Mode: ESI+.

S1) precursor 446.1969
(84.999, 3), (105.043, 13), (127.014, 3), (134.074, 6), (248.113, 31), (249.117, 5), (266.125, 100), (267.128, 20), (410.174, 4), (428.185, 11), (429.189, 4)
Neutral losses: H2O to 428.185. Tentative formulas, best first: C19H32N3O7S+ (83% of fragment height). Eluted at 0.8 min.

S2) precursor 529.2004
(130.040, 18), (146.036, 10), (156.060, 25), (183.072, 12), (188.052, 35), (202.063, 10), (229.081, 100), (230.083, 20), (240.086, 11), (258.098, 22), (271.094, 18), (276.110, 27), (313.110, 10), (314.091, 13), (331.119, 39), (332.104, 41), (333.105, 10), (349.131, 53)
Tentative formulas, best first: C27H33N2O7S+ (97% of fragment height). Eluted at 0.9 min.

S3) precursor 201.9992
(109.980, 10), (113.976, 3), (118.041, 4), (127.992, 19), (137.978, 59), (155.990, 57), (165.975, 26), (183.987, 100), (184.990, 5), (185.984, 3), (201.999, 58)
Likely calcium adduct ion: CaC6H10O3S+. (p = 0.58). Eluted at 1.1 min.

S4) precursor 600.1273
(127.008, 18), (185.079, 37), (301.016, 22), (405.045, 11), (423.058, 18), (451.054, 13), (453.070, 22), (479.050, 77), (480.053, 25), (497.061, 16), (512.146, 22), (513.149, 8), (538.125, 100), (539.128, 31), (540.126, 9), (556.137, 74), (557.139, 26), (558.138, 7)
Neutral losses: CO2 to 556.137. Tentative formulas, best first: C20H31N3O14PS+ (92% of fragment height). Eluted at 1.7 min.

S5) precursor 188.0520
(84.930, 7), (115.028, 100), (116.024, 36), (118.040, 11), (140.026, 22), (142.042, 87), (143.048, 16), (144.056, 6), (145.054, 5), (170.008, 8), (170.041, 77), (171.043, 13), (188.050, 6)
Neutral losses: H2O to 170.041. Eluted at 1.9 min.

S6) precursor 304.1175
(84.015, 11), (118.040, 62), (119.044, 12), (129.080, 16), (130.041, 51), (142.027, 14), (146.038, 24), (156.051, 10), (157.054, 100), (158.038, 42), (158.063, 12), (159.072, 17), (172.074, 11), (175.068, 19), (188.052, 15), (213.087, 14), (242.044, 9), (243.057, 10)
Neutral losses: C5H8O4 to 172.074. Fragments with one fitting formula: 118.040 C6H4N3+. Eluted at 1.9 min.

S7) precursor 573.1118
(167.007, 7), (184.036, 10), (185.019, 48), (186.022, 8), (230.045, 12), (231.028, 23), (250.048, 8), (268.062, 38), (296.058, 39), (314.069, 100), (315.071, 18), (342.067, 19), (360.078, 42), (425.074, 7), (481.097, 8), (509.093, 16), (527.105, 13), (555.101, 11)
Neutral losses: H2O to 555.101, CH2O2 to 527.105, CH2O2 + H2O to 509.093. Tentative formulas, best first: C25H25N4O8S2+ (100% of fragment height). Eluted at 2.2 min.

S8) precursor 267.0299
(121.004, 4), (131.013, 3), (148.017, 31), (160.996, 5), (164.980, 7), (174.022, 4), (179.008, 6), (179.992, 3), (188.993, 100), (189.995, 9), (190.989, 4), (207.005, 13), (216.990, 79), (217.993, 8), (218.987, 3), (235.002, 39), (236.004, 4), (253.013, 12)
Reads as metal adduct ion. (p = 0.55). Eluted at 2.2 min.

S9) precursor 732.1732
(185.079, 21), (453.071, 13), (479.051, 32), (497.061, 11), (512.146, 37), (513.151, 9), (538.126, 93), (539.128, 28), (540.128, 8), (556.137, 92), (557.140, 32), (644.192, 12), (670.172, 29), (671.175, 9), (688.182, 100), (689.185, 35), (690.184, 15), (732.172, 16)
Neutral losses: CO2 to 688.182, C6H8O6 to 556.137. Eluted at 2.3 min.

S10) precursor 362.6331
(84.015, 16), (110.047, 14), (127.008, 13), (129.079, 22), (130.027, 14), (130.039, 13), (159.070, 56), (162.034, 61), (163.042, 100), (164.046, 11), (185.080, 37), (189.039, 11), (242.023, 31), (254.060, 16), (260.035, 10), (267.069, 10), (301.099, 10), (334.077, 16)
Fragments with one fitting formula: 130.039 C7H4N3+. Eluted at 2.4 min.

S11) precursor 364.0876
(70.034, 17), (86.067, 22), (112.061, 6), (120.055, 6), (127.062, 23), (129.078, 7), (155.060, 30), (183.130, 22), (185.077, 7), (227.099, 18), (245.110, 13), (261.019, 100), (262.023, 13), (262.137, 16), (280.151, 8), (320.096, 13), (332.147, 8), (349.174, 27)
Neutral losses: CO2 to 320.096. Fragments with one fitting formula: 120.055 C6H6N3+. Eluted at 2.4 min.

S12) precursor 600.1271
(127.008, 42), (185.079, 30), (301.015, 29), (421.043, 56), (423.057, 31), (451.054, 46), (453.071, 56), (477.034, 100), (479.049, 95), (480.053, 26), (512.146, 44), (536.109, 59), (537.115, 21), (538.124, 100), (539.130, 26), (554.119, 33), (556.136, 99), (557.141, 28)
Neutral losses: CO2 to 556.136, CH2O2 to 554.119, CH2O2 + H2O to 536.109. Tentative formulas, best first: C20H31N3O14PS+ (96% of fragment height). Eluted at 2.5 min.

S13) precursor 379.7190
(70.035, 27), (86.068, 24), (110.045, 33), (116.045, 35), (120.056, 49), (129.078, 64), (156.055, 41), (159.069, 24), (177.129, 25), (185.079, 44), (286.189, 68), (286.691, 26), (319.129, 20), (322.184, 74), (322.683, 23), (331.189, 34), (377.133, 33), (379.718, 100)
Fragments with one fitting formula: 156.055 C9H6N3+. Eluted at 2.6 min.

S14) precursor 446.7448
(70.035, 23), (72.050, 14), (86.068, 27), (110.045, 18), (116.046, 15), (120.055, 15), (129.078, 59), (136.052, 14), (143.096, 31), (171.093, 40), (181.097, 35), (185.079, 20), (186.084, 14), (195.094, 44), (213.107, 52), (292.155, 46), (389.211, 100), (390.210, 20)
Fragments with one fitting formula: 120.055 C6H6N3+. Eluted at 2.6 min.

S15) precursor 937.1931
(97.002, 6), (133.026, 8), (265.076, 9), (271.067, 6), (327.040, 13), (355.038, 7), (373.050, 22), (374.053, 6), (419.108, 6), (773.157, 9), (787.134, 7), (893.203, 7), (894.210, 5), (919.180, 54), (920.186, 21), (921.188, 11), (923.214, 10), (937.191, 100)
Neutral losses: H2O to 919.180, CO2 to 893.203. Eluted at 2.6 min.

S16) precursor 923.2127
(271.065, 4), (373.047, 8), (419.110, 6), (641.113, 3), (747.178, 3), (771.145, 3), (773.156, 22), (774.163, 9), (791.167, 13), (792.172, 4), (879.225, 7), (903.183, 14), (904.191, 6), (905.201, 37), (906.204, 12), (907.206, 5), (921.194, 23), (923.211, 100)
Neutral losses: H2O to 905.201, C5H8O4 to 791.167. Eluted at 2.7 min.

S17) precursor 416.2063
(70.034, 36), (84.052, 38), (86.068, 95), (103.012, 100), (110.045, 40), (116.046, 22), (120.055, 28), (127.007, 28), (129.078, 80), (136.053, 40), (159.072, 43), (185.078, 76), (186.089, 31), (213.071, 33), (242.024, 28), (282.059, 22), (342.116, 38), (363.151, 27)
Fragments with one fitting formula: 120.055 C6H6N3+. Eluted at 2.7 min.

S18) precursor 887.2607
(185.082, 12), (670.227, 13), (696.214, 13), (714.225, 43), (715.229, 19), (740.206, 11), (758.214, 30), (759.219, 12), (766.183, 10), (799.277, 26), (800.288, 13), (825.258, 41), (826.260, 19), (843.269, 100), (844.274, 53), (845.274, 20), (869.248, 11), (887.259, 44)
Neutral losses: H2O to 869.248, CO2 to 843.269, C5H7NO3 to 758.214. Eluted at 2.7 min.

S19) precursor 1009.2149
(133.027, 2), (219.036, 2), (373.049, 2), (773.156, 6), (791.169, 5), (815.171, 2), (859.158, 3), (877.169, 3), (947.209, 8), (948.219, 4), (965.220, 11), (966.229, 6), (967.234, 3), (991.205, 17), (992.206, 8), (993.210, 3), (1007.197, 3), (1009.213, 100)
Neutral losses: H2O to 991.205, CO2 to 965.220, C5H8O4 to 877.169. Eluted at 2.8 min.

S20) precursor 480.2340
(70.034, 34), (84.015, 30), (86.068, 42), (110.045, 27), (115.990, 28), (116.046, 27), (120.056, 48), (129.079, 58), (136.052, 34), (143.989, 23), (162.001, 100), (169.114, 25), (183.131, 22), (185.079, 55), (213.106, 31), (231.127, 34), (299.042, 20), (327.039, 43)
Fragments with one fitting formula: 120.056 C6H6N3+. Eluted at 2.8 min.

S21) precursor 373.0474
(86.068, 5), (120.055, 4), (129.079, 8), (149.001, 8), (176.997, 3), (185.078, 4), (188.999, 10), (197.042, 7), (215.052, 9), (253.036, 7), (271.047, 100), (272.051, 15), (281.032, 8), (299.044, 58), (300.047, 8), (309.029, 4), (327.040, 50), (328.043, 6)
Tentative formulas, best first: C15H14N2NaO6S+ (87% of fragment height); C12H13N4O8S+ (93% of fragment height). Eluted at 2.8 min.

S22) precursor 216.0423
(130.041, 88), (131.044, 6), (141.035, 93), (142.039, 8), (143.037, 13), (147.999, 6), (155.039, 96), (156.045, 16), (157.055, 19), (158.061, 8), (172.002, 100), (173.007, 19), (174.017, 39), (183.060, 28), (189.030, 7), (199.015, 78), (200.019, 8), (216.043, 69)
Reads as metal adduct ion. (p = 0.55). Eluted at 2.8 min.

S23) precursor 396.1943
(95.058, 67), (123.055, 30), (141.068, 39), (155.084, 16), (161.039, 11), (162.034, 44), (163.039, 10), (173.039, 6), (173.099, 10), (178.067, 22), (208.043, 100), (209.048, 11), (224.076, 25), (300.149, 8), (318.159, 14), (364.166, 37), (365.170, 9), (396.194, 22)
Neutral losses: CH4O to 364.166. Fragments with one fitting formula: 123.055 C6H7N2O+. Eluted at 2.9 min.

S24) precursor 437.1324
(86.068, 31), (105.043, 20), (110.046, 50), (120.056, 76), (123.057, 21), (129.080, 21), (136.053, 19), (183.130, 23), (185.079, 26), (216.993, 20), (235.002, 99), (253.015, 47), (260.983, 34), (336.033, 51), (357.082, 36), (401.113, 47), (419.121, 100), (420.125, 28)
Best ion formula, uncertain: C21H22N2NaO7+. This ion alone may not settle the call. (p = 0.61). Eluted at 3.0 min.
Peaks:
- 105.043: C4H6N2Na+
- 110.046: C2H8NO4+
- 120.056: C8H8O+•
- 136.053: C8H8O2+•
- 185.079: C7H14NaO4+
- 357.082: C16H16NNaO7+•
- 419.121: C21H20N2NaO6+ (loss of H2O)

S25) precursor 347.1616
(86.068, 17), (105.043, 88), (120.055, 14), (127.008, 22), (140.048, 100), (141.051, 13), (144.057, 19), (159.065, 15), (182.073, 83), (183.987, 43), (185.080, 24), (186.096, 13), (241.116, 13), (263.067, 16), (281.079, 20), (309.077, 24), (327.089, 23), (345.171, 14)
Fragments with one fitting formula: 120.055 C6H6N3+. Eluted at 3.1 min.

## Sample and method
Sample origin: Xerocomus spadiceus
Instrument: impact HD
Extract: methanol
Setting: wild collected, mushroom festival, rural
Material: mushroom fruiting body tissue
Data set: Mount Pisgah Mushrooms 2019 Samples
Tags: Mushrooms, Mount Pisgah
